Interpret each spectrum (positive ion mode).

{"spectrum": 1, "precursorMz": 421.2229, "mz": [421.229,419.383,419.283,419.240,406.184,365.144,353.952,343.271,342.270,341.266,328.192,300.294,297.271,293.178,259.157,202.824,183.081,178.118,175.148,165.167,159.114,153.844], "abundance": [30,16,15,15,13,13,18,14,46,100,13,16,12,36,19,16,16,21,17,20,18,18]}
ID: Ion formula probably C18H38NaO7S+. Observed at 380 s.

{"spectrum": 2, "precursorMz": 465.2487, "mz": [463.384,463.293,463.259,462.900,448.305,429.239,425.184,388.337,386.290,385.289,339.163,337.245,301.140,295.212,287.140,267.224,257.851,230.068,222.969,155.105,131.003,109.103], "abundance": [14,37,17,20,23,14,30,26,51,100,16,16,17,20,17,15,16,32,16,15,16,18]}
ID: The ion is C20H42NaO8S+. Another ion of the same compound would help confirm this. Some main peaks are unassigned, so the spectrum may be mixed. Observed at 384 s.

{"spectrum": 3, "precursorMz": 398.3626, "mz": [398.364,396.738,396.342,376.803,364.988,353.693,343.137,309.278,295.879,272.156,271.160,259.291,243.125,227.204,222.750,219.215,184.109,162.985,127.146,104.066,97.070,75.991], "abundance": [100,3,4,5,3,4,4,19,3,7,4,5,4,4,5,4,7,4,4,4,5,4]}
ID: Ion formula probably C24H48NO3+. Observed at 392 s.

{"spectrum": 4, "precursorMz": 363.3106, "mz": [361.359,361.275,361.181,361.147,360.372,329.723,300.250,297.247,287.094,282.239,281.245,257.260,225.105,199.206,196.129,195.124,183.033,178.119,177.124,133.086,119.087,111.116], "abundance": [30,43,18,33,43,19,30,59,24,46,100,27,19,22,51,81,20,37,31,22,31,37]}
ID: Ion formula probably C20H43O5+. This scan alone may not settle the call. Observed at 411 s.

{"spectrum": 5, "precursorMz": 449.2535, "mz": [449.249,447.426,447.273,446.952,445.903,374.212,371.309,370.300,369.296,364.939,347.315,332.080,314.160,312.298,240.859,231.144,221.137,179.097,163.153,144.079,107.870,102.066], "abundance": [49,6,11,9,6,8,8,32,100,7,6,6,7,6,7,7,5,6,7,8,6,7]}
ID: Likely 2-[2-(2-tetradecoxyethoxy)ethoxy]ethyl hydrogen sulfate, CCCCCCCCCCCCCCOCCOCCOCCOS(=O)(=O)O or a close isomer (C20H42O7S, [M+Na]+). This scan alone may not settle the call. Observed at 432 s.
Structure candidates for C20H42O7S [M+Na]+, most likely first: 2-[2-(2-tetradecoxyethoxy)ethoxy]ethyl hydrogen sulfate, CCCCCCCCCCCCCCOCCOCCOCCOS(=O)(=O)O (0.73) | other (0.27)
Peak assignments: 369.296 = C20H42NaO4+ (loss of SO3) | 449.249 = C20H42NaO7S+ precursor

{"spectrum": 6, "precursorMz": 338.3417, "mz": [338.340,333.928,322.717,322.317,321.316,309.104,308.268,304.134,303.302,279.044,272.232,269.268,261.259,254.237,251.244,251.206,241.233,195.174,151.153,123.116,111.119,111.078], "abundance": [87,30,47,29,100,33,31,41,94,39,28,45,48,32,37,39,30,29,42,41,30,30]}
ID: Ion formula probably C22H44NO+. Some main peaks are unassigned, so the spectrum may be mixed. Observed at 436 s.

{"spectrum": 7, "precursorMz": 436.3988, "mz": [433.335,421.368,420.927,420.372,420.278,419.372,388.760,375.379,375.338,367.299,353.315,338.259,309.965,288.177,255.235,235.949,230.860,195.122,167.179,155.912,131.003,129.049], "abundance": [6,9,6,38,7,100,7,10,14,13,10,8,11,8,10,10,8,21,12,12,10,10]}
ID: Ion formula probably C24H54NO5+. Another ion of the same compound would help confirm this. Observed at 493 s.
Peak assignments: 167.179 = C12H23+ | 195.122 = C8H19O5+ | 419.372 = C24H51O5+ (loss of NH3)

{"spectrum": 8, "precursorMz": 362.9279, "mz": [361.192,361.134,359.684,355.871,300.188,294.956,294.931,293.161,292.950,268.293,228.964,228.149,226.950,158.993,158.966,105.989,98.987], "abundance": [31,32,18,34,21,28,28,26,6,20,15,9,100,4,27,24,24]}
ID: Likely inorganic or metal-containing ion. This scan alone may not settle the call. Observed at 588 s.

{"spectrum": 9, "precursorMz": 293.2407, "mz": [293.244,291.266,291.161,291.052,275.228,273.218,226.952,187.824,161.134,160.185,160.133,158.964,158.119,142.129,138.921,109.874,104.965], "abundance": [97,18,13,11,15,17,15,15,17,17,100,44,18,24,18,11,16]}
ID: [M+H]+ of C14H32N2O4, probably Edetol, CC(O)CN(CCN(CC(C)O)CC(C)O)CC(C)O. Observed at 591 s.

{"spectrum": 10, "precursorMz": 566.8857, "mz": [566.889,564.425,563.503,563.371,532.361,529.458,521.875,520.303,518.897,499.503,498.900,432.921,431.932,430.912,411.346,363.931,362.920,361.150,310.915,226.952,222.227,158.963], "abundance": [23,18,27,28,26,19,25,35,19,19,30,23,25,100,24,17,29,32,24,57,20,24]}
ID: Likely inorganic or metal-containing ion. Observed at 605 s.

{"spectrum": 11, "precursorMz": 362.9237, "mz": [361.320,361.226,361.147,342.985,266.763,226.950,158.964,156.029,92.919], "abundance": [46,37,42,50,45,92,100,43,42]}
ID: Likely inorganic or metal-containing ion. Observed at 605 s.

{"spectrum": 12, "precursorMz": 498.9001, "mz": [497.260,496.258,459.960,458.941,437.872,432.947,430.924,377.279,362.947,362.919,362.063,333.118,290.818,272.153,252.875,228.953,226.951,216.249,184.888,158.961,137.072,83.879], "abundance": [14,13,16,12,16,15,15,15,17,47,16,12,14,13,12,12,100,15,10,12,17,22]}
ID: Likely inorganic or metal-containing ion. Observed at 607 s.

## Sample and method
Sample origin: Homo sapiens
Acquired on: maXis
Study design: Skin swabs from many body sites of two healthy volunteers were analysed by LC-MS/MS to map the molecular composition of the skin surface in 3D. Beauty products used by the subjects and blanks are also included.
Preparation in this study: Moist swabs (50% ethanol), extracted in ethanol-water (1:1); reverse-phase C18 LC, ESI positive, Bruker maXis Impact MS/MS.
Material: skin swab
Method: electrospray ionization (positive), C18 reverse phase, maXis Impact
Extract: ethanol-water (1:1)
Clinical group: healthy
Study: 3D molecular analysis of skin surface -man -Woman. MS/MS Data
